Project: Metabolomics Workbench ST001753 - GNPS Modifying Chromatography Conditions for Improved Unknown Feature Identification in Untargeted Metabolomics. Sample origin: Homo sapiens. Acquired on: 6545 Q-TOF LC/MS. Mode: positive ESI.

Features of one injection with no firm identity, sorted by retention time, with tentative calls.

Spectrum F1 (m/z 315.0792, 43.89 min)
45.045 (4), 66.032 (2, C2H5NNa+), 72.080 (3, C4H10N+), 96.089 (2), 102.052 (1), 102.086 (2), 124.133 (1), 125.059 (1, C7H9O2+ loss of C3H7N2NaO6), 137.103 (1), 150.024 (1), 166.072 (1), 181.090 (1), 182.041 (13, C6H9NNaO4+ loss of C4H7NO4), 195.072 (1), 199.109 (3), 207.068 (1), 239.063 (1, C8H12N2NaO5+ loss of C2H4O3), 243.050 (2, C10H11O7+ loss of H5N2NaO), 257.072 (11), 257.103 (4), 258.061 (2, C10H12NO7+ loss of H4NNaO), 267.038 (2), 272.142 (2), 315.079 (100, precursor)
Interpretation: Likely EDTA, O=C(O)CN(CCN(CC(=O)O)CC(=O)O)CC(=O)O (C10H16N2O8, [M+Na]+). (p = 0.79).
Structure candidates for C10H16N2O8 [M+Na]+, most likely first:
- EDTA, O=C(O)CN(CCN(CC(=O)O)CC(=O)O)CC(=O)O (0.79)
- not listed (0.21)

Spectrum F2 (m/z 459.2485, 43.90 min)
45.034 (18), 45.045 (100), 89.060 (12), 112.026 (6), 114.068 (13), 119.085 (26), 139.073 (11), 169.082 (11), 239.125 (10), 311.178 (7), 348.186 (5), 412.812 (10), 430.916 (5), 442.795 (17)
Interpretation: By mass alone: 119.085 C9H11+, 89.060 C4H9O2+, 45.034 C2H5O+. Tentative formulas, best first: C25H35N2O6+ (score 0.20, explains 67%). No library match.

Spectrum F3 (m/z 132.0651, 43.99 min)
42.034 (42, C2H4N+ loss of C3H6O3), 56.049 (37, C3H6N+ loss of C2H4O3), 60.045 (50, C2H6NO+ loss of C3H4O2), 62.929 (100), 86.060 (13, C4H8NO+ loss of CH2O2), 103.954 (13)
Interpretation: C5H10NO3+; most likely C5H9NO3 as [M+H]+. No structure assigned. (p = 0.89)

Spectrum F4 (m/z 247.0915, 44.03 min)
70.062 (6), 71.068 (13), 74.059 (5), 86.059 (28, C4H8NO+ loss of C5H7NO5), 88.039 (30, C3H6NO2+ loss of C6H9NO4), 102.049 (4), 107.061 (19, C6H7N2+ loss of C3H8O6), 114.056 (34), 116.070 (9, C5H10NO2+ loss of C4H5NO4), 124.088 (39), 125.057 (11), 132.065 (100, C5H10NO3+ loss of C4H5NO3), 144.089 (17), 160.060 (11, C6H10NO4+ loss of C3H5NO2), 165.112 (10), 188.077 (21)
Interpretation: C9H15N2O6+; most likely C9H14N2O6 as [M+H]+. No structure assigned. (p = 0.72).
Structure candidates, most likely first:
- O=C(O)CN(CO)CCN(CC(=O)O)CC(=O)O as [M+H-H2O]+ (0.17)
- O=C(O)CN(CCN1COC(=O)C1)CC(=O)O as [M+H]+ (in silico) (0.11)
- C=[N+](CCN(CC(=O)O)CC(=O)O)CC(=O)O as [M]+ (0.04)
- not listed (0.68)

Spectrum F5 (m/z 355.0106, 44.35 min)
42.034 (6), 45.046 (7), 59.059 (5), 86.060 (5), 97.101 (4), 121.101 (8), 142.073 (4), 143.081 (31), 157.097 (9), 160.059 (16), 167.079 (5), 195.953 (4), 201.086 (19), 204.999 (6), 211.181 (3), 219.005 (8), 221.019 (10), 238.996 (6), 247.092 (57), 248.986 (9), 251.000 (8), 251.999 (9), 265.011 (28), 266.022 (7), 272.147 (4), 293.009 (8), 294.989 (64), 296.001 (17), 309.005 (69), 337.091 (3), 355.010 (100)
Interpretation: Precursor loses CH2O2 to 309.005, C2H4O2 to 294.989. By mass alone: 143.081 C6H11N2O2+, 121.101 C9H13+, 97.101 C7H13+, 86.060 C4H8NO+, 42.034 C2H4N+. Formula: undetermined. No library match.

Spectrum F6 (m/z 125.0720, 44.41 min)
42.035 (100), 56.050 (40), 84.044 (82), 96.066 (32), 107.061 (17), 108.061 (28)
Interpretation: Precursor loses H2O to 107.061. By mass alone: 84.044 C4H6NO+, 56.050 C3H6N+. Possible markers: 84.044 (glutamate or glutamine fragment). Formula: undetermined. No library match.

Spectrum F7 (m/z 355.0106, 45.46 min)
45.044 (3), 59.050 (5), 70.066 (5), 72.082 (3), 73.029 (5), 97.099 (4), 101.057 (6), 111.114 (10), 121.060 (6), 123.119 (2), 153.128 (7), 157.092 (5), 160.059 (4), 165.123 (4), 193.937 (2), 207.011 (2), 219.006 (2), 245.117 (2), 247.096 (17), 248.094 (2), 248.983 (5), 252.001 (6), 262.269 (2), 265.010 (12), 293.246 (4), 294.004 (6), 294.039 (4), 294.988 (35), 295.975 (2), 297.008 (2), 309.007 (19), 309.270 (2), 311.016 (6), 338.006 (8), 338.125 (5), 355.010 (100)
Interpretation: By mass alone: 153.128 C10H17O+, 70.066 C4H8N+, 59.050 C3H7O+. Possible markers: 70.066 (proline immonium). Formula: undetermined. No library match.

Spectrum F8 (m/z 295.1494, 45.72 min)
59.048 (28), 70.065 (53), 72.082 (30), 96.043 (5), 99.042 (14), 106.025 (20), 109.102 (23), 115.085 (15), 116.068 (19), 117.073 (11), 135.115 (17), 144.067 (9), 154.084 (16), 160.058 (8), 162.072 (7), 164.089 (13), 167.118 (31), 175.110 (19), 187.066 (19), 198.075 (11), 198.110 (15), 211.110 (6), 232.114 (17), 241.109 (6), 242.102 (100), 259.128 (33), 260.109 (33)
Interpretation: Precursor loses 2 H2O to 259.128. By mass alone: 109.102 C8H13+, 72.082 C4H10N+, 70.065 C4H8N+, 59.048 C3H7O+. Possible markers: 70.065 (proline immonium). Formula: undetermined. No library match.

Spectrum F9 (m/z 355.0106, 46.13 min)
45.045 (24), 56.051 (8), 69.032 (6), 69.070 (7), 72.080 (10), 73.047 (10), 97.077 (4), 102.053 (10), 111.078 (4), 131.082 (3), 137.097 (7), 143.075 (7), 144.081 (10, C10H10N+), 182.089 (3), 195.955 (5), 201.083 (17), 236.981 (4), 241.111 (6), 246.109 (7), 247.091 (30), 248.088 (4), 250.999 (5), 254.137 (3), 265.020 (22, C12H10ClN2OS+ loss of C3F2O), 277.958 (3), 293.006 (24), 294.986 (62, C13H7ClFNO2S+•), 295.993 (9, C13H8ClFNO2S+ loss of C2H2FN), 309.004 (18, C14H8ClF2N2S+ loss of CH2O2), 355.010 (100, precursor)
Interpretation: Best ion formula, uncertain: C15H10ClF2N2O2S+. (p = 0.64).
Structure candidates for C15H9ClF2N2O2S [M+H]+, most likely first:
- O=C(O)CSc1nc2cc(-c3cc(F)cc(F)c3)c(Cl)cc2[nH]1 (0.14)
- O=C(O)CSc1nc2cc(-c3ccc(F)cc3F)c(Cl)cc2[nH]1 (0.03)
- not listed (0.83)

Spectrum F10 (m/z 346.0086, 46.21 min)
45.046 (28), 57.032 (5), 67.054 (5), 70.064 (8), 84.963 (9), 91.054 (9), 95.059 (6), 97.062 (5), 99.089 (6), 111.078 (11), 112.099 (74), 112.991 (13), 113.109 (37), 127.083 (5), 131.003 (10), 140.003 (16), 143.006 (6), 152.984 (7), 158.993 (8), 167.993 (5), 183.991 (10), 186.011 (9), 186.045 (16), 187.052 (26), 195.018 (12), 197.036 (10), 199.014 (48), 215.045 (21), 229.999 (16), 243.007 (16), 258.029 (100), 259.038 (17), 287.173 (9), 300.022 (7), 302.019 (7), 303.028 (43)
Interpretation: By mass alone: 91.054 C7H7+, 67.054 C5H7+. Formula: undetermined. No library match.

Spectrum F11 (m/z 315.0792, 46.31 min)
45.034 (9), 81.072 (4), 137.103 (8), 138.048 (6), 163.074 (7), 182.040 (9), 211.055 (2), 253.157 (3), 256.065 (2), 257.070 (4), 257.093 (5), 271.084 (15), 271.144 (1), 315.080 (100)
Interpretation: Best ion formula, uncertain: C10H16N2NaO8+.

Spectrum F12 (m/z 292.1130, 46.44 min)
56.050 (5, C3H6N+), 74.060 (8, C3H8NO+), 86.060 (12, C4H8NO+), 88.039 (15, C3H6NO2+), 102.055 (5, C4H8NO2+ loss of C6H10N2O5), 114.055 (16, C5H8NO2+ loss of C5H10N2O5), 130.050 (13, C5H8NO3+ loss of C5H10N2O4), 132.065 (98, C5H10NO3+ loss of C5H8N2O4), 159.076 (17, C6H11N2O3+ loss of C4H7NO4), 160.060 (100, C6H10NO4+ loss of C4H8N2O3)
Interpretation: Tentatively NC(=O)CN(CCN(CC(=O)O)CC(=O)O)CC(=O)O or a related isomer (C10H17N3O7, [M+H]+). (p = 0.51).
Structure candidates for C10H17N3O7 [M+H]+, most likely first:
- NC(=O)CN(CCN(CC(=O)O)CC(=O)O)CC(=O)O (0.40)
- not listed (0.60)

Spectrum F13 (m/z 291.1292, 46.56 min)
44.051 (15), 56.050 (22, C3H6N+), 84.962 (9), 87.055 (22, C3H7N2O+), 102.055 (9, C4H8NO2+ loss of C6H11N3O4), 113.074 (8), 114.054 (19, C5H8NO2+ loss of C5H11N3O4), 124.111 (4), 129.066 (22, C5H9N2O2+ loss of C5H10N2O4), 130.049 (29), 131.081 (6, C5H11N2O2+ loss of C5H8N2O4), 132.064 (43), 133.068 (7), 137.096 (7), 155.007 (6), 158.092 (19, C6H12N3O2+ loss of C4H7NO4), 159.076 (57, C6H11N2O3+ loss of C4H8N2O3), 160.059 (100), 207.128 (6), 216.098 (6, C8H14N3O4+ loss of C2H5NO2), 243.252 (8), 246.106 (21), 273.166 (5)
Interpretation: Tentatively NC(=O)CN(CCN(CC(=O)O)CC(=O)O)CC(N)=O or a related isomer (C10H18N4O6, [M+H]+). (p = 0.51).
Structure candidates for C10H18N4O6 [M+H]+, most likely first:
- NC(=O)CN(CCN(CC(=O)O)CC(=O)O)CC(N)=O (0.43)
- NC(=O)CN(CCN(CC(N)=O)CC(=O)O)CC(=O)O (0.15)
- NC(=O)CN(CCN(CNC=O)CC(=O)O)COC=O (0.04)
- not listed (0.38)

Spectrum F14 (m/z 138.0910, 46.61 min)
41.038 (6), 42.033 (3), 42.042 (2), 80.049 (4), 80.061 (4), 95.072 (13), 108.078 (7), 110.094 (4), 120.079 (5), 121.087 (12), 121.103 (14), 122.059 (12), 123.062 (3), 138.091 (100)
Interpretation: C8H12NO+; most likely C8H11NO as [M+H]+. No structure assigned.

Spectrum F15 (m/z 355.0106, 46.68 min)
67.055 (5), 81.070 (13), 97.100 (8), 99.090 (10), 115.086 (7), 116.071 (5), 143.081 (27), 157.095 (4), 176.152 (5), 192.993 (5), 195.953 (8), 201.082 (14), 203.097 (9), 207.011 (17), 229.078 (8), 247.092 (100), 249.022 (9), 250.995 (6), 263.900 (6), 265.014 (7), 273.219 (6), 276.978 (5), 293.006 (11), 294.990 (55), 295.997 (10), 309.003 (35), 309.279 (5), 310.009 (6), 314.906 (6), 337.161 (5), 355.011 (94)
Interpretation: Precursor loses C2H4O2 to 294.990. By mass alone: 143.081 C6H11N2O2+, 115.086 C5H11N2O+, 81.070 C6H9+, 67.055 C5H7+. Formula: undetermined. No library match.

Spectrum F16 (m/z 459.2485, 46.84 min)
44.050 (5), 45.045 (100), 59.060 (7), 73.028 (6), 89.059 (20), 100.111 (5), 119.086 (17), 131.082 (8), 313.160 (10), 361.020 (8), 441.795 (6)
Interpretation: By mass alone: 119.086 C9H11+, 89.059 C4H9O2+, 73.028 C3H5O2+, 59.060 C2H7N2+. Possible markers: 89.059 (polyethylene glycol unit). Tentative formulas, best first: C25H35N2O6+ (score 0.27, explains 66%). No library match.
